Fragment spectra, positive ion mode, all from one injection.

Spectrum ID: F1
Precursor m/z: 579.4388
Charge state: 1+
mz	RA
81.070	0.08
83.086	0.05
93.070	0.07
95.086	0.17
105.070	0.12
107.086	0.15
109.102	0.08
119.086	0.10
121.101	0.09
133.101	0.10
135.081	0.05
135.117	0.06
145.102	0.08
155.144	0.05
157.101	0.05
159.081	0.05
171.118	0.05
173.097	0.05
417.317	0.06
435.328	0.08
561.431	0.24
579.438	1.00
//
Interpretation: Low-mass fragments fit 171.118 C13H15+, 157.101 C12H13+, 155.144 C10H19O+, 145.102 C11H13+, 135.117 C10H15+, 119.086 C9H11+, 109.102 C8H13+, 107.086 C8H11+, 105.070 C8H9+, 95.086 C7H11+, 93.070 C7H9+, 83.086 C6H11+, 81.070 C6H9+. Observed at 8.2 min.

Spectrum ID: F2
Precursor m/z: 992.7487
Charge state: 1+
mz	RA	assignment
85.101	0.11	C6H13+
87.044	0.18	C4H7O2+
89.060	1.00	C4H9O2+
97.102	0.08	C7H13+
117.091	0.06	C6H13O2+
133.086	0.40
136.868	0.04
177.112	0.14	C8H17O4+
361.431	0.05
657.565	0.07
749.755	0.05
//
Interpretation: Tentatively CCCCCCCCCCCCCCCCCCOCCOCCOCCOCCOCCOCCOCCOCCOCCOCCOCCOCCOCCOCCOCCOCCO or a related isomer (C50H102O17, [M+NH4]+). Observed at 8.2 min.
Structure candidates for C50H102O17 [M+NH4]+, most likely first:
  51% CCCCCCCCCCCCCCCCCCOCCOCCOCCOCCOCCOCCOCCOCCOCCOCCOCCOCCOCCOCCOCCOCCO
  4% CC(C)CCCCCCCCCCCCCCCOCCOCCOCCOCCOCCOCCOCCOCCOCCOCCOCCOCCOCCOCCOCCOCCO
  45% other

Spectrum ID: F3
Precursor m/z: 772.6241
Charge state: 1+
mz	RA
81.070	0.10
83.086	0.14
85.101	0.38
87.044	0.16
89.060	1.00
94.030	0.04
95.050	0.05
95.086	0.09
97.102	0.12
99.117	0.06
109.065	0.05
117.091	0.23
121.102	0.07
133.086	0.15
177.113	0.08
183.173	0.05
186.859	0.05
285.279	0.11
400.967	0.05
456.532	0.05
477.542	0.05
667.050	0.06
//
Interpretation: Low-mass fragments fit 117.091 C6H13O2+, 99.117 C7H15+, 97.102 C7H13+, 95.086 C7H11+, 89.060 C4H9O2+, 87.044 C4H7O2+, 85.101 C6H13+, 83.086 C6H11+, 81.070 C6H9+. Possible markers: 89.060 (polyethylene glycol unit). Observed at 8.0 min.

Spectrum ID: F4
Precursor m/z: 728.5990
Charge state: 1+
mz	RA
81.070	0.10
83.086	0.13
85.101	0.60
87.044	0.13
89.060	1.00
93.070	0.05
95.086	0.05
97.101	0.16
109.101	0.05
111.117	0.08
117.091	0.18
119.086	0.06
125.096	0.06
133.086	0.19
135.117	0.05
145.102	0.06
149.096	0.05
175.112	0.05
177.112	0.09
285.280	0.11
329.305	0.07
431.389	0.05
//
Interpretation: Low-mass fragments fit 149.096 C10H13O+, 145.102 C11H13+, 119.086 C9H11+, 111.117 C8H15+, 109.101 C8H13+, 97.101 C7H13+, 89.060 C4H9O2+, 87.044 C4H7O2+, 85.101 C6H13+, 83.086 C6H11+, 81.070 C6H9+. Possible markers: 89.060 (polyethylene glycol unit). Observed at 8.0 min.

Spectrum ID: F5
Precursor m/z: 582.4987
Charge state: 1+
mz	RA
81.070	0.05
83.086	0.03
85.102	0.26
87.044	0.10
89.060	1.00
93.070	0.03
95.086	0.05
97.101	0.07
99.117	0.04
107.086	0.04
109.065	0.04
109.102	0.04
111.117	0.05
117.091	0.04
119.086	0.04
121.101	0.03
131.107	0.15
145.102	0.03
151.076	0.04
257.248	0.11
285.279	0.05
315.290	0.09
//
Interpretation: Low-mass fragments fit 131.107 C7H15O2+, 97.101 C7H13+, 89.060 C4H9O2+, 87.044 C4H7O2+, 85.102 C6H13+. Possible markers: 89.060 (polyethylene glycol unit). Observed at 7.9 min.

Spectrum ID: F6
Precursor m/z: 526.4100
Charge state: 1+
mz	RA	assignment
79.055	0.07	C6H7+
81.070	0.41	C6H9+
93.070	0.06	C7H9+
95.086	0.07	C7H11+
97.065	0.05	C6H9O+
99.044	0.06	C5H7O2+
101.060	0.22	C5H9O2+
107.086	0.10	C8H11+
109.101	0.09	C8H13+
111.081	0.06	C7H11O+
121.065	0.05	C8H9O+
121.102	0.12
129.055	0.09	C6H9O3+
145.101	0.06	C11H13+
149.096	0.25	C10H13O+
163.112	0.22	C11H15O+
167.107	0.55	C10H15O2+
181.122	0.06	C11H17O2+
191.107	0.29	C12H15O2+
209.118	1.00	C12H17O3+
227.128	0.14	C12H19O4+
491.374	0.30	C30H51O5+
//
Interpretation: C30H56NO6+; most likely C30H52O6 as [M+NH4]+. No structure assigned. Observed at 8.1 min.

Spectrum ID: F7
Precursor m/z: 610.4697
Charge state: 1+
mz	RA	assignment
81.070	0.16	C6H9+
93.070	0.17	C7H9+
95.086	0.15	C7H11+
107.086	0.17	C8H11+
109.101	0.18	C8H13+
111.081	0.16	C7H11O+
125.096	0.35
133.101	0.20
135.080	0.15
145.101	0.16	C11H13+
149.096	0.28	C10H13O+
151.112	0.27	C10H15O+
153.091	0.38	C9H13O2+
165.091	0.23	C10H13O2+
167.107	0.68	C10H15O2+
177.091	0.16	C11H13O2+
183.102	0.38	C10H15O3+
195.102	1.00	C11H15O3+
259.170	0.16	C17H23O2+
277.180	0.28	C17H25O3+
283.264	0.17	C18H35O2+
295.191	0.29	C17H27O4+
//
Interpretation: Ion formula probably C35H64NO7+. Observed at 7.9 min.
Structure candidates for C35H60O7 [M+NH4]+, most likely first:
  20% CCCCCCCCCCCCC(O)C1CCC(C(O)CCCCC(=O)CC2CCCC(CC3=CC(C)OC3=O)O2)O1
  5% CCCCCCCCC(O)C1CCC(C2CCC(C(O)CCCCC(=O)CCCCCCCC3=CC(C)OC3=O)O2)O1
  75% other

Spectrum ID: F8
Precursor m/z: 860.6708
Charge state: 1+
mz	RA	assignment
79.054	0.03
80.014	0.02
83.086	0.04	C6H11+
85.102	0.21	C6H13+
87.044	0.12	C4H7O2+
89.060	1.00	C4H9O2+
95.086	0.03
97.101	0.08	C7H13+
109.101	0.03
117.091	0.07	C6H13O2+
125.132	0.03
131.071	0.06	C6H11O3+
133.086	0.42
177.113	0.15	C8H17O4+
341.345	0.03
445.056	0.03
509.603	0.03
512.011	0.03
622.049	0.03
766.993	0.03
860.680	0.03
//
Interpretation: Tentatively CCCCCCCCCCCCCCCCCCOCCOCCOCCOCCOCCOCCOCCOCCOCCOCCOCCOCCOCCO or a related isomer (C44H90O14, [M+NH4]+). Likely class: Organooxygen compounds. Observed at 8.3 min.
Structure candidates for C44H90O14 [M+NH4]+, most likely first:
  60% CCCCCCCCCCCCCCCCCCOCCOCCOCCOCCOCCOCCOCCOCCOCCOCCOCCOCCOCCO
  40% other

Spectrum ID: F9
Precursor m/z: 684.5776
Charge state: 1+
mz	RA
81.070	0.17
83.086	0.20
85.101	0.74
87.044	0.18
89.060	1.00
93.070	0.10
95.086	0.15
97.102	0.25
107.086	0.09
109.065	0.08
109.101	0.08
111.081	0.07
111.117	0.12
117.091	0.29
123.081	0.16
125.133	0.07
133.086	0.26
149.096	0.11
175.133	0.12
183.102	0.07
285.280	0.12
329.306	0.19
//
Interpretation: Low-mass fragments fit 149.096 C10H13O+, 125.133 C9H17+, 117.091 C6H13O2+, 111.117 C8H15+, 111.081 C7H11O+, 109.101 C8H13+, 109.065 C7H9O+, 107.086 C8H11+, 97.102 C7H13+, 95.086 C7H11+, 93.070 C7H9+, 89.060 C4H9O2+, 87.044 C4H7O2+, 85.101 C6H13+, 83.086 C6H11+, 81.070 C6H9+. Possible markers: 89.060 (polyethylene glycol unit). Observed at 8.1 min.

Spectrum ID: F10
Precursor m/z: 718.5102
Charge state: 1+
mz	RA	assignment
79.055	0.11	C6H7+
81.070	0.28	C6H9+
83.086	0.29	C6H11+
95.086	0.27	C7H11+
97.101	0.53	C7H13+
107.086	0.20	C8H11+
109.101	0.60	C8H13+
125.096	0.85
155.107	0.20	C9H15O2+
171.102	0.23	C9H15O3+
173.118	0.46	C9H17O3+
189.112	0.85	C9H17O4+
227.128	1.00	C12H19O4+
229.143	0.12	C12H21O4+
313.274	0.22	C19H37O3+
399.242	0.28
427.232	0.34
445.245	0.34	C22H37O9+
467.375	0.20	C28H51O5+
483.369	0.43	C28H51O6+
513.380	0.24	C29H53O7+
637.468	0.12	C37H65O8+
//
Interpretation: Ion formula probably C38H72NO11+. Observed at 7.9 min.

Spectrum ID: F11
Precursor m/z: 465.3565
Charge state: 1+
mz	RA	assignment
81.070	0.22	C6H9+
85.065	0.07	C5H9O+
93.070	0.07	C7H9+
95.086	0.11	C7H11+
97.065	0.07	C6H9O+
101.060	0.12	C5H9O2+
107.086	0.14	C8H11+
109.102	0.20	C8H13+
111.081	0.31	C7H11O+
121.065	0.08	C8H9O+
121.101	0.13
125.060	0.23	C7H9O2+
131.086	0.11	C10H11+
135.117	0.08	C10H15+
145.102	0.10	C11H13+
149.096	0.44	C10H13O+
163.112	0.21	C11H15O+
181.123	0.18	C11H17O2+
191.107	0.21	C12H15O2+
209.118	1.00	C12H17O3+
424.328	0.19
465.359	0.52	C28H49O5+ (precursor)
//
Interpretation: Ion formula probably C28H49O5+. This scan alone may not settle the call. Observed at 8.1 min.

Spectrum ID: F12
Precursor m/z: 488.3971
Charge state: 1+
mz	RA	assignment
79.054	0.02
81.070	0.11	C6H9+
83.086	0.05	C6H11+
85.102	0.06	C6H13+
93.070	0.03
95.050	0.03
95.086	1.00	C7H11+
97.065	0.05	C6H9O+
97.101	0.03
109.065	0.03
109.101	0.09	C8H13+
123.081	0.03
123.117	0.03
141.091	0.05	C8H13O2+
159.102	0.14	C8H15O3+
215.128	0.41	C11H19O4+
232.169	0.03
239.237	0.05	C16H31O+
313.274	0.65	C19H37O3+
453.358	0.64	C27H49O5+
454.074	0.03
469.120	0.02
//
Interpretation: Ion formula probably C27H54NO6+. Observed at 8.0 min.

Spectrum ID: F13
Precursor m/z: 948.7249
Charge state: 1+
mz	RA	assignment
83.086	0.08	C6H11+
85.101	0.17	C6H13+
87.044	0.25	C4H7O2+
89.060	1.00	C4H9O2+
97.101	0.09	C7H13+
117.091	0.11	C6H13O2+
131.071	0.09	C6H11O3+
133.086	0.47
173.132	0.06	C13H17+
177.113	0.20	C8H17O4+
206.181	0.06
491.169	0.06
529.170	0.07
//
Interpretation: C48H102NO16+; most likely C48H98O16 as [M+NH4]+. No structure assigned. Observed at 8.2 min.
Structure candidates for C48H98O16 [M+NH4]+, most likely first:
  48% CCCCCCCCCCCCCCCCCCOCCOCCOCCOCCOCCOCCOCCOCCOCCOCCOCCOCCOCCOCCOCCO
  52% other

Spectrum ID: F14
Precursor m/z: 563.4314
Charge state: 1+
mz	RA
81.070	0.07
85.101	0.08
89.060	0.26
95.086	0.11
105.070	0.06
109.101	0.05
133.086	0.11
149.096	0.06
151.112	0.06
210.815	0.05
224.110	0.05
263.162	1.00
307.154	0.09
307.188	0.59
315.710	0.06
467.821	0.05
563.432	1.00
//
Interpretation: Low-mass fragments fit 151.112 C10H15O+, 109.101 C8H13+, 105.070 C8H9+, 95.086 C7H11+, 89.060 C4H9O2+, 85.101 C6H13+, 81.070 C6H9+. Possible markers: 89.060 (polyethylene glycol unit). Observed at 8.2 min.

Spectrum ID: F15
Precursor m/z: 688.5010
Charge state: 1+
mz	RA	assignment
79.055	0.08	C6H7+
81.070	0.13	C6H9+
83.086	0.17	C6H11+
85.102	0.04	C6H13+
93.070	0.05	C7H9+
95.086	0.15	C7H11+
97.101	0.49	C7H13+
107.086	0.13	C8H11+
109.101	0.07	C8H13+
123.081	0.05
125.096	0.68
135.081	0.08
153.091	0.11	C9H13O2+
171.102	0.17	C9H15O3+
189.113	0.64	C9H17O4+
227.128	1.00	C12H19O4+
245.139	0.09	C12H21O5+
313.273	0.08	C19H37O3+
397.223	0.55
415.233	0.33	C21H35O8+
483.368	0.54	C28H51O6+
653.465	0.33	C37H65O9+
//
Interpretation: Ion formula probably C37H70NO10+. Observed at 8.1 min.

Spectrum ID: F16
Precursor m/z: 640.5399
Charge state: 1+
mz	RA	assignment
81.070	0.06	C6H9+
83.086	0.08	C6H11+
85.101	0.33	C6H13+
87.044	0.07	C4H7O2+
89.060	1.00
93.070	0.06	C7H9+
95.086	0.06	C7H11+
97.101	0.08	C7H13+
107.086	0.05	C8H11+
109.101	0.06	C8H13+
111.117	0.05	C8H15+
117.091	0.05	C6H13O2+
119.086	0.05	C9H11+
125.096	0.06
131.107	0.09	C7H15O2+
133.101	0.05
151.112	0.11	C10H15O+
177.112	0.06
183.102	0.04	C10H15O3+
195.102	0.05	C11H15O3+
283.264	0.05	C18H35O2+
285.279	0.13	C18H37O2+
//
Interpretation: C34H74NO9+; most likely C34H70O9 as [M+NH4]+. No structure assigned. Likely class: Organooxygen compounds. This scan alone may not settle the call. Observed at 8.1 min.
Structure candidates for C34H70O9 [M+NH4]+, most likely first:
  18% CCCCCCCCCCCCCCCOCCOCCOCCOCCOCCOCCOCCOCCOC(C)C
  11% CCCCCCCCCCCCCCCCCCOCCOCCOCCOCCOCCOCCOCCOCCO
  71% other

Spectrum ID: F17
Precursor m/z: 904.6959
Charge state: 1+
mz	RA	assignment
81.070	0.02
83.086	0.05	C6H11+
85.102	0.14	C6H13+
87.044	0.14	C4H7O2+
89.060	1.00	C4H9O2+
97.101	0.05	C7H13+
111.117	0.05	C8H15+
117.091	0.10	C6H13O2+
133.086	0.40
171.805	0.02
177.113	0.11	C8H17O4+
341.342	0.02
682.757	0.03
//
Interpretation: C46H98NO15+; most likely C46H94O15 as [M+NH4]+. No structure assigned. Likely class: Organooxygen compounds. Observed at 8.3 min.
Structure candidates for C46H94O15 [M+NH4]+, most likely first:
  48% CCCCCCCCCCCCCCCCCCOCCOCCOCCOCCOCCOCCOCCOCCOCCOCCOCCOCCOCCOCCO
  52% other

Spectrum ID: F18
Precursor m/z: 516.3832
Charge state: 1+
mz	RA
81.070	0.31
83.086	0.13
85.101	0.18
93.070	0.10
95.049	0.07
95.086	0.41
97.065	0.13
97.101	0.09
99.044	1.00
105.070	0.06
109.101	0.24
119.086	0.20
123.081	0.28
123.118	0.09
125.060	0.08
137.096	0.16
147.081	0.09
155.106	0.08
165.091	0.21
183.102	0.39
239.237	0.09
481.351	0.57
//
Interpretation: Low-mass fragments fit 137.096 C9H13O+, 125.060 C7H9O2+, 123.118 C9H15+, 119.086 C9H11+, 109.101 C8H13+, 105.070 C8H9+, 99.044 C5H7O2+, 97.101 C7H13+, 97.065 C6H9O+, 95.086 C7H11+, 95.049 C6H7O+, 93.070 C7H9+, 85.101 C6H13+, 83.086 C6H11+, 81.070 C6H9+. Observed at 7.9 min.

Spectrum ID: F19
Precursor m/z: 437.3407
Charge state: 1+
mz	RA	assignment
81.070	0.29	C6H9+
83.086	0.06	C6H11+
93.070	0.13	C7H9+
95.049	0.44	C6H7O+
95.086	0.20	C7H11+
97.065	0.06	C6H9O+
97.101	0.06	C7H13+
107.086	0.19	C8H11+
109.065	0.11	C7H9O+
109.101	0.17	C8H13+
111.081	0.28	C7H11O+
121.101	0.12
123.118	0.06	C9H15+
135.081	0.18
135.117	0.13	C10H15+
145.101	0.07	C11H13+
147.118	0.07	C11H15+
149.132	0.07	C11H17+
153.092	0.11	C9H13O2+
163.148	0.10	C12H19+
217.122	0.06	C14H17O2+
437.340	1.00	C30H45O2+ (precursor)
//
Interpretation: Ion formula probably C30H45O2+. This scan alone may not settle the call. Observed at 8.2 min.

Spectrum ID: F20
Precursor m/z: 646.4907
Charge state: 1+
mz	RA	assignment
81.070	0.25	C6H9+
83.086	1.00	C6H11+
95.086	0.28	C7H11+
97.101	0.49	C7H13+
109.101	0.18	C8H13+
111.081	0.49	C7H11O+
125.096	0.57
139.076	0.20	C8H11O2+
157.086	0.34	C8H13O3+
175.097	0.68	C8H15O4+
189.112	0.26	C9H17O4+
213.112	0.48	C11H17O4+
227.128	0.31	C12H19O4+
245.139	0.18	C12H21O5+
313.274	0.45	C19H37O3+
355.211	0.61	C19H31O6+
373.222	0.48	C19H33O7+
455.373	0.20	C27H51O5+
469.351	0.32	C27H49O6+
483.368	0.24	C28H51O6+
611.453	0.51	C35H63O8+
646.484	0.22	C35H68NO9+ (precursor)
//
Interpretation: Ion formula probably C35H68NO9+. Observed at 8.1 min.

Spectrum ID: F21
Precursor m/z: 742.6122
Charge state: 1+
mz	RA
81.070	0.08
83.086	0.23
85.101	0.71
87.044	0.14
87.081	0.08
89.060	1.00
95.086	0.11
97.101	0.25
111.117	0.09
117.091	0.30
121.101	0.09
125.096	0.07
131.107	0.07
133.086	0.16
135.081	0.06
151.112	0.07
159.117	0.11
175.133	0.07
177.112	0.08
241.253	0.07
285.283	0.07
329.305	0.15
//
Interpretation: Low-mass fragments fit 159.117 C12H15+, 151.112 C10H15O+, 131.107 C7H15O2+, 117.091 C6H13O2+, 111.117 C8H15+, 97.101 C7H13+, 95.086 C7H11+, 89.060 C4H9O2+, 87.081 C5H11O+, 87.044 C4H7O2+, 85.101 C6H13+, 83.086 C6H11+, 81.070 C6H9+. Possible markers: 89.060 (polyethylene glycol unit). Observed at 8.3 min.

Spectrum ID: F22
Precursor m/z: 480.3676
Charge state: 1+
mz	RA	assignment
81.070	0.04	C6H9+
82.932	0.03
95.086	0.07	C7H11+
107.085	0.03
121.102	0.05
133.101	0.05
143.086	0.08	C11H11+
145.101	0.06	C11H13+
161.096	0.77	C11H13O+
179.107	0.05	C11H15O2+
189.091	1.00	C12H13O2+
207.102	0.18	C12H15O3+
296.909	0.03
346.368	0.04
//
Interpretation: Ion formula probably C28H50NO5+. Observed at 8.1 min.
Structure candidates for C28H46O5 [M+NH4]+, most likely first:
  10% CCCC=C1OC(=O)C2=C1CCC(O)C2OC(=O)CCCCCCCCCCCCCCC
  7% CCCC=C1OC(=O)C2=C1CCC(OC(=O)CCCCCCCCCCCCCCC)C2O
  83% other

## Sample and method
Study organism: Homo sapiens
Acquired on: Q Exactive
Preparation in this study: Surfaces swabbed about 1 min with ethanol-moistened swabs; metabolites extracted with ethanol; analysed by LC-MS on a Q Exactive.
Extract: ethanol
Setting: house
Material: surface swab
Dataset: Homechem LCMS data
